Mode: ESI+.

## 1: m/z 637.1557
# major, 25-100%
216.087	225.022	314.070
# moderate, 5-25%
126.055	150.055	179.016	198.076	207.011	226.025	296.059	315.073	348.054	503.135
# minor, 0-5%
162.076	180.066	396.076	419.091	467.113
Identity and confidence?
Low-mass fragments fit 126.055 C6H8NO2+. No confident formula. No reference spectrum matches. Observed at 37 s.

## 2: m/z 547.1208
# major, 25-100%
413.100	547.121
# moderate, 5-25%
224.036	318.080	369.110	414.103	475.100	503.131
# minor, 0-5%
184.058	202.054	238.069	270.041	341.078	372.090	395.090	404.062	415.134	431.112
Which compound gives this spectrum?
Candidate ion formulas, none certain: C25H27N2O8S2+ (100% of fragment height); C16H29N4O13P2+ (100% of fragment height). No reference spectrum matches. Observed at 76 s.

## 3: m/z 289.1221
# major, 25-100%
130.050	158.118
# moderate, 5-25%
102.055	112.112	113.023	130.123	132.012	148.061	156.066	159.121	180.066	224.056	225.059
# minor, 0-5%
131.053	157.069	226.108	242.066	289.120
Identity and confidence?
Candidate ion formulas, none certain: C12H21N2O4S+ (75% of fragment height). The first would be C12H20N2O4S as [M+H]+. If C12H21N2O4S+: fragments: 226.108 C11H16NO4+, 180.066 C9H10NO3+, 158.118 C8H16NO2+, 156.066 C7H10NO3+, 148.061 C5H10NO4+, 132.012 C4H6NO2S+, 130.123 C7H16NO+, 130.050 C5H8NO3+, 113.023 C5H5O3+, 112.112 C7H14N+, 102.055 C4H8NO2+. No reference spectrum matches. Observed at 85 s.

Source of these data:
Source: Pseudomonas sp. GV086
Acquired on: Q Exactive
Extract: methanol-water (1:1)
Strain: Pseudomonas sp. GV086
Material: culture supernatant
Medium: R2A
Method: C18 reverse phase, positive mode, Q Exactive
Data set: Populus trees 153 microbial isolates
